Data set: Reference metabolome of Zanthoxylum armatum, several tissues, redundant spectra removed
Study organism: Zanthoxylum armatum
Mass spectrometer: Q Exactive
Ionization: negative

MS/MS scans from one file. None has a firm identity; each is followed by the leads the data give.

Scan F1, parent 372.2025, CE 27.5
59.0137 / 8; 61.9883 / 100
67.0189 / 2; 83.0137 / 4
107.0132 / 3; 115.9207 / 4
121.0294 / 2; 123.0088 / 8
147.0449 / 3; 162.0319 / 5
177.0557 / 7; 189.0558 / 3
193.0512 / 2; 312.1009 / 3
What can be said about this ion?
Tentative formulas, best first: C18H30NO7-, score 0.80. Assuming C18H30NO7-: fragments: 177.0557 C10H9O3-, 83.0137 C4H3O2-, 59.0137 C2H3O2-.

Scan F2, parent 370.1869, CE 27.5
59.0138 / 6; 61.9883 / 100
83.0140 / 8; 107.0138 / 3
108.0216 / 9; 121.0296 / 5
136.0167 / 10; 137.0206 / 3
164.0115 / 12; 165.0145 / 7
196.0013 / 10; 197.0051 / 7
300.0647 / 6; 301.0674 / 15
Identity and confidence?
Tentative formulas, best first: C18H28NO7-, score 0.76. Assuming C18H28NO7-: peaks explained: 121.0296 C7H5O2-, 83.0140 C4H3O2-, 59.0138 C2H3O2-.

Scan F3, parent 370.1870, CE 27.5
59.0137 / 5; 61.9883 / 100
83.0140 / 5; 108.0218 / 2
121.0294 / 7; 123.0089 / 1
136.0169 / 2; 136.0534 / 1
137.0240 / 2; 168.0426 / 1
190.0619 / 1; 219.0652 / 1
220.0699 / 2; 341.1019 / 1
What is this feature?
Tentative formulas, best first: C18H28NO7-, score 0.79. Assuming C18H28NO7-: fragment formulas: 121.0294 C7H5O2-, 83.0140 C4H3O2-, 59.0137 C2H3O2-.

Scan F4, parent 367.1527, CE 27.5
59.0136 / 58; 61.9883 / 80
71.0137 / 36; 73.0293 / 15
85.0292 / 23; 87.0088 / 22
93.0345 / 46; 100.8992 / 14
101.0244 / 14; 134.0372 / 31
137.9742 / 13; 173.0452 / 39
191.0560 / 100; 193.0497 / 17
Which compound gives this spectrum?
Fragments with one fitting formula: 101.0244 C4H5O3-, 93.0345 C6H5O-, 87.0088 C3H3O3-, 85.0292 C4H5O2-, 73.0293 C3H5O2-, 71.0137 C3H3O2-, 59.0136 C2H3O2-. Often a marker: 93.0345 (phenolate); isomers are possible.

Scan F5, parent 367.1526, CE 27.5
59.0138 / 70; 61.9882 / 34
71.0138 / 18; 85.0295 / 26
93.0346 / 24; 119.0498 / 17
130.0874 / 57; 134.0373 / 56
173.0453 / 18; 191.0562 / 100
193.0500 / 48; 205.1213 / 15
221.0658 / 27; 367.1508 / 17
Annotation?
Fragments with one fitting formula: 130.0874 C6H12NO2-, 93.0346 C6H5O-, 85.0295 C4H5O2-, 71.0138 C3H3O2-, 59.0138 C2H3O2-. Often a marker: 93.0346 (phenolate); isomers are possible.

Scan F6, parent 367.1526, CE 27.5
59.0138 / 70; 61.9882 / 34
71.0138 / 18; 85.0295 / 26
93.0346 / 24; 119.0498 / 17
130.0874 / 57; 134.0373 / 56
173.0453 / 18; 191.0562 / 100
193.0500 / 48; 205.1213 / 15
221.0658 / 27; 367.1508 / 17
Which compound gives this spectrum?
Fragments with one fitting formula: 130.0874 C6H12NO2-, 93.0346 C6H5O-, 85.0295 C4H5O2-, 71.0138 C3H3O2-, 59.0138 C2H3O2-. Often a marker: 93.0346 (phenolate); isomers are possible.

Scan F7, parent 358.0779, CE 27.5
59.0137 / 11 <C2H3O2->; 61.9883 / 27
89.0244 / 18 <C3H5O3->; 119.0502 / 46 <C8H7O->
133.0298 / 10 <C8H5O2->; 149.0455 / 100 <C5H9O5->
163.0400 / 64 <C9H7O3->; 285.0384 / 8
286.0433 / 17; 295.0829 / 15
298.0435 / 42; 299.0515 / 21
312.0596 / 12; 340.0531 / 11
What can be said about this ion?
Ion formula probably C14H16NO10-.

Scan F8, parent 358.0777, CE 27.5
59.0138 / 12 <C2H3O2->; 61.9883 / 27
89.0244 / 16 <C3H5O3->; 119.0503 / 45 <C8H7O->
131.0347 / 6 <C5H7O4->; 133.0294 / 8 <C8H5O2->
134.0331 / 6; 149.0455 / 100 <C5H9O5->
163.0401 / 67 <C9H7O3->; 286.0443 / 12
295.0811 / 20; 298.0441 / 27
299.0512 / 12; 340.0531 / 10
Annotation?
Ion formula probably C14H16NO10-.

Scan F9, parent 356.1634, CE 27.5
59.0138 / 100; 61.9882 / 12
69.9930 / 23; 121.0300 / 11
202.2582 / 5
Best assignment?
Fragments with one fitting formula: 59.0138 C2H3O2-. Tentative formulas, best first: C17H27NO5P-, score 0.09.

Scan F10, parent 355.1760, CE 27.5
71.0502 / 7 <C4H7O->; 85.0659 / 1
108.0216 / 1; 121.0293 / 4
131.0350 / 1; 135.1178 / 3
136.0165 / 1; 149.0455 / 1
175.0399 / 3; 204.0427 / 1
223.1337 / 100 <C13H19O3->; 224.1371 / 10
327.1232 / 2; 355.1754 / 1 <precursor>
Best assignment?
Ion formula probably C18H27O7-.

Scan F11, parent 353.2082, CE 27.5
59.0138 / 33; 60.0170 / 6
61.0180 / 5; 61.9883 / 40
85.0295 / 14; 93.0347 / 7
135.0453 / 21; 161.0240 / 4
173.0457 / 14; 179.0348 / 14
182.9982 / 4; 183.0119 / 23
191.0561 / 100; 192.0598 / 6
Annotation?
Fragments with one fitting formula: 93.0347 C6H5O-, 85.0295 C4H5O2-, 59.0138 C2H3O2-.

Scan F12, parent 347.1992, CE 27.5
57.9492 / 13; 59.0138 / 20 <C2H3O2->
61.9881 / 33; 67.9561 / 11
83.0500 / 18 <C5H7O->; 171.1028 / 15 <C9H15O3->
190.9752 / 13; 197.8738 / 14
211.1338 / 22 <C12H19O3->; 293.2127 / 100 <C18H29O3- (H3ClO lost)>
311.2220 / 90
Which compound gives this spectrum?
Ion formula probably C18H32ClO4-. This spectrum alone may not be enough to confirm it.

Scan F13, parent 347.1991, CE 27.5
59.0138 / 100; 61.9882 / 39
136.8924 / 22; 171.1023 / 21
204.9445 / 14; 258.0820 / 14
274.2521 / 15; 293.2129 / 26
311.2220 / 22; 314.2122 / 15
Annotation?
Neutral losses: HCl to 311.2220. Fragments with one fitting formula: 59.0138 C2H3O2-.

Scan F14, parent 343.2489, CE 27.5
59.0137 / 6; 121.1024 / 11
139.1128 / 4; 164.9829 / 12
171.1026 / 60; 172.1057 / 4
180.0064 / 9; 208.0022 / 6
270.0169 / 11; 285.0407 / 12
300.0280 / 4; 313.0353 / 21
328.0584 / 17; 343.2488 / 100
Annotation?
Ion formula C19H35O5-; adduct and structure open.

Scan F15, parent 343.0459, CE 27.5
65.0033 / 12 <C4HO->; 92.9983 / 3
134.8947 / 4; 136.9880 / 12
164.9829 / 100; 165.9867 / 5
180.0064 / 71; 181.0096 / 3
208.0012 / 52; 215.1291 / 5
269.0085 / 4; 284.0329 / 5
315.0514 / 7 <C16H11O7- (CO lost)>; 343.0456 / 5 <precursor>
Annotation?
Likely formula C17H12O8 ([M-H]-, ion C17H11O8-).

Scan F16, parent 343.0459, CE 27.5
65.0032 / 10 <C4HO->; 136.9882 / 12
164.9829 / 100; 165.9863 / 4
180.0065 / 63; 181.0096 / 4
182.0458 / 9; 208.0013 / 53
213.0201 / 3; 241.0141 / 4
269.0095 / 5; 284.0330 / 4
315.0513 / 6 <C16H11O7- (CO lost)>; 343.0445 / 4 <precursor>
What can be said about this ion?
Likely formula C17H12O8 ([M-H]-, ion C17H11O8-).

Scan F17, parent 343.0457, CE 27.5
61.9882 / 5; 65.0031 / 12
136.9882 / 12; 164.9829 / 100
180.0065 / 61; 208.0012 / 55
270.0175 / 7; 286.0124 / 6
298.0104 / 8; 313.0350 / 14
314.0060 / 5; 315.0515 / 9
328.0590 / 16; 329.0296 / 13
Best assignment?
Likely formula C17H12O8 ([M-H]-, ion C17H11O8-).

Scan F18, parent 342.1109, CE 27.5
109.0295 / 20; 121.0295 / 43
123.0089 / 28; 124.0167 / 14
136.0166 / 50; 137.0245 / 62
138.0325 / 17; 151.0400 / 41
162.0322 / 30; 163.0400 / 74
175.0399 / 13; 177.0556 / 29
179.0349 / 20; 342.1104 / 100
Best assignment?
Tentative formulas, best first: C15H21NO6P-, score 0.60; C17H16N3O5-, score 0.36. Top candidate: [M-H]- of C15H22NO6P. Assuming C15H21NO6P-: fragments: 177.0556 C10H9O3-, 175.0399 C10H7O3-, 163.0400 C9H7O3-, 162.0322 C5H9NO3P-, 151.0400 C8H7O3-, 138.0325 C3H9NO3P-, 137.0245 C7H5O3-, 136.0166 C3H7NO3P-, 124.0167 C2H7NO3P-, 121.0295 C7H5O2-, 109.0295 C6H5O2-.

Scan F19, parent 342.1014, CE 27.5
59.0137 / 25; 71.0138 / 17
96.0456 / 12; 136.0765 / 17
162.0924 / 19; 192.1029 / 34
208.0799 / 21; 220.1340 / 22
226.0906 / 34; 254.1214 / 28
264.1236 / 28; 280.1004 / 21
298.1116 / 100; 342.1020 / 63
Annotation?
Neutral losses: CO2 to 298.1116. Fragments with one fitting formula: 162.0924 C10H12NO-, 96.0456 C5H6NO-, 71.0138 C3H3O2-, 59.0137 C2H3O2-. Tentative formulas, best first: C15H20NO6S-, score 0.18.

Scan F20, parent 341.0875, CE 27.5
59.0137 / 4 <C2H3O2->; 71.0137 / 3
89.0244 / 2; 101.0246 / 1
107.0500 / 1; 113.0244 / 1
119.0504 / 1; 134.0373 / 3
135.0452 / 99 <C8H7O2->; 136.0485 / 5
137.0609 / 1; 179.0349 / 100 <C9H7O4->
180.0383 / 5; 341.0858 / 4 <precursor>
Which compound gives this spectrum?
Likely Caffeic acid 3-glucoside, O=C(O)C=Cc1ccc(O)c(OC2OC(CO)C(O)C(O)C2O)c1 or a close isomer (C15H18O9, [M-H]-). Class: Organooxygen compounds.
Chance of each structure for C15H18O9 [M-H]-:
Glucocaffeic acid, O=C(O)C=Cc1ccc(OC2OC(CO)C(O)C(O)C2O)c(O)c1: 10%
Caffeic acid hexoside, O=C(C=Cc1ccc(O)c(O)c1)OC1OC(CO)C(O)C(O)C1O: 10%
Caffeic acid 3-glucoside, O=C(O)C=Cc1ccc(O)c(OC2OC(CO)C(O)C(O)C2O)c1: 6%
something else: 74%

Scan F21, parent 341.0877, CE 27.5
59.0138 / 2; 71.0139 / 1
85.0296 / 5 <C4H5O2->; 111.0088 / 5 <C5H3O3->
125.0243 / 2; 134.0376 / 4
135.0453 / 89 <C8H7O2->; 136.0485 / 4
173.0457 / 2; 179.0350 / 100 <C9H7O4->
180.0384 / 5; 205.0350 / 3
223.0445 / 2; 341.0872 / 15 <precursor>
Best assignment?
Likely Caffeic acid 3-glucoside, O=C(O)C=Cc1ccc(O)c(OC2OC(CO)C(O)C(O)C2O)c1 or a close isomer (C15H18O9, [M-H]-). Class: Organooxygen compounds.
Chance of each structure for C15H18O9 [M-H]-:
Glucocaffeic acid, O=C(O)C=Cc1ccc(OC2OC(CO)C(O)C(O)C2O)c(O)c1: 10%
Caffeic acid hexoside, O=C(C=Cc1ccc(O)c(O)c1)OC1OC(CO)C(O)C(O)C1O: 10%
Caffeic acid 3-glucoside, O=C(O)C=Cc1ccc(O)c(OC2OC(CO)C(O)C(O)C2O)c1: 6%
something else: 74%

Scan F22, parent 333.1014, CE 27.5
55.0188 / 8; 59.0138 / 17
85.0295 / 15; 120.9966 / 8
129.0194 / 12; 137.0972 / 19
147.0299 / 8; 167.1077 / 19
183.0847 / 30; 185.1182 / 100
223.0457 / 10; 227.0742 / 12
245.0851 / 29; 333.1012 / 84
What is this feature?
Tentative formulas, best first: C16H18N2O4P-, score 0.53. Top candidate: [M-H]- of C16H19N2O4P. Assuming C16H18N2O4P-: peaks explained: 137.0972 C9H13O-, 55.0188 C3H3O-.

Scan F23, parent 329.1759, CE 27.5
119.0502 / 31 <C8H7O->; 121.0296 / 7 <C7H5O2->
132.0218 / 9; 133.0298 / 11 <C8H5O2->
136.0166 / 49 <C7H4O3-•>; 137.0247 / 12 <C7H5O3->
147.0452 / 35 <C9H7O2->; 151.0402 / 6 <C8H7O3->
152.9955 / 10; 153.0558 / 35 <C8H9O3->
192.0428 / 100 <C10H8O4-•>; 193.0461 / 6
299.0201 / 6; 314.0431 / 11
What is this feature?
[M-H]- of C20H26O4; a weak lead is COc1cc(C=CC(=O)O)ccc1OCC=C(C)CCC=C(C)C or something close to it. Class: Cinnamic acids and derivatives.
Chance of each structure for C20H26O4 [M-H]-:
COc1cc(C=CC(=O)O)ccc1OCC=C(C)CCC=C(C)C: 35%
COc1cc(C=CC(=O)OCC=C(C)CCC=C(C)C)ccc1O: 12%
something else: 53%

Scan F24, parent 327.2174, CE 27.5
58.0057 / 1; 97.0659 / 2
153.1285 / 1; 155.1443 / 4
163.0402 / 1; 183.1388 / 6 <C11H19O2->
199.1339 / 6 <C11H19O3->; 211.1335 / 5 <C12H19O3->
227.1287 / 2; 229.1442 / 100 <C12H21O4- (C6H10O lost)>
230.1478 / 7; 291.1961 / 1
309.2069 / 9 <C18H29O4- (H2O lost)>; 327.2178 / 6 <precursor>
What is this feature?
Likely formula C18H32O5 ([M-H]-, ion C18H31O5-).

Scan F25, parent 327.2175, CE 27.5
59.0138 / 3 <C2H3O2->; 97.0658 / 2 <C6H9O->
111.0816 / 10 <C7H11O->; 169.1234 / 5 <C10H17O2->
181.1237 / 2 <C11H17O2->; 185.1179 / 1
197.1182 / 45 <C11H17O3->; 198.1215 / 3
199.1341 / 7 <C11H19O3->; 209.1178 / 2
211.1337 / 5 <C12H19O3->; 291.1961 / 2
309.2066 / 3; 327.2174 / 100 <precursor>
Best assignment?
Likely formula C18H32O5 ([M-H]-, ion C18H31O5-). Class: Fatty Acyls.

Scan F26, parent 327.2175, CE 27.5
59.0138 / 2 <C2H3O2->; 111.0815 / 11 <C7H11O->
169.1233 / 5 <C10H17O2->; 185.1179 / 4 <C10H17O3->
197.1181 / 38 <C11H17O3->; 198.1211 / 3
199.1341 / 5 <C11H19O3->; 209.1180 / 3 <C12H17O3->
211.1339 / 4 <C12H19O3->; 221.1178 / 3
239.1288 / 2 <C13H19O4- (C5H12O lost)>; 291.1972 / 3 <C18H27O3- (2 H2O lost)>
309.2065 / 4; 327.2173 / 100 <precursor>
Identity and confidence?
Likely formula C18H32O5 ([M-H]-, ion C18H31O5-).

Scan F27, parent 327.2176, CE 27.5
58.0060 / 2; 59.0138 / 3 <C2H3O2->
97.0659 / 2 <C6H9O->; 111.0816 / 9 <C7H11O->
169.1234 / 5 <C10H17O2->; 171.1023 / 2 <C9H15O3->
181.1230 / 2 <C11H17O2->; 197.1183 / 43 <C11H17O3->
198.1216 / 3; 199.1340 / 7 <C11H19O3->
211.1339 / 5 <C12H19O3->; 291.1964 / 3 <C18H27O3- (2 H2O lost)>
309.2069 / 3 <C18H29O4- (H2O lost)>; 327.2175 / 100 <precursor>
What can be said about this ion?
Likely formula C18H32O5 ([M-H]-, ion C18H31O5-). Class: Fatty Acyls.

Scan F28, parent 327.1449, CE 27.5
57.0345 / 4 <C3H5O->; 59.0138 / 19 <C2H3O2->
83.0504 / 6 <C5H7O->; 87.0087 / 4 <C3H3O3->
155.1077 / 9 <C9H15O2->; 163.1125 / 8 <C11H15O->
179.1442 / 4 <C12H19O->; 195.1388 / 16 <C12H19O2->
197.1543 / 8 <C12H21O2->; 199.0969 / 3
223.1343 / 17 <C13H19O3->; 241.1445 / 100 <C13H21O4- (C3H2O3 lost)>
242.1476 / 8; 283.1552 / 15 <C15H23O5- (CO2 lost)>
Which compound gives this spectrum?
Likely formula C16H24O7 ([M-H]-, ion C16H23O7-).

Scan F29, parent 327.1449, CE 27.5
59.0137 / 8 <C2H3O2->; 71.0137 / 10 <C3H3O2->
72.0215 / 10; 85.0295 / 10 <C4H5O2->
87.0451 / 12 <C4H7O2->; 119.0503 / 18 <C8H7O->
123.0451 / 8 <C7H7O2->; 163.0398 / 8 <C9H7O3->
197.1546 / 19 <C12H21O2->; 237.0922 / 8 <C16H13O2- (H10O5 lost)>
239.1651 / 100 <C14H23O3- (C2O4 lost)>; 240.1690 / 12
241.1447 / 9 <C13H21O4- (C3H2O3 lost)>; 283.0976 / 12
What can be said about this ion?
[M-H]- of C16H24O7; a weak lead is 4-dec-9-enyl-3-hydroxy-5-oxooxolane-2,3-dicarboxylic acid, C=CCCCCCCCCC1C(=O)OC(C(=O)O)C1(O)C(=O)O or something close to it.
Chance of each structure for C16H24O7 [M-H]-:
4-dec-9-enyl-3-hydroxy-5-oxooxolane-2,3-dicarboxylic acid, C=CCCCCCCCCC1C(=O)OC(C(=O)O)C1(O)C(=O)O: 65%
3-(1-carboxyundecyl)-2,4-dioxooxetane-3-carboxylic acid, CCCCCCCCCCC(C(=O)O)C1(C(=O)O)C(=O)OC1=O: 4%
2-hydroxytrideca-4,11-diene-1,2,3-tricarboxylic acid, CC=CCCCCCC=CC(C(=O)O)C(O)(CC(=O)O)C(=O)O: 3%
CC(=O)OC(CCCCCCCCC(=O)O)C1=CC(=O)OC1O: 3%
something else: 25%
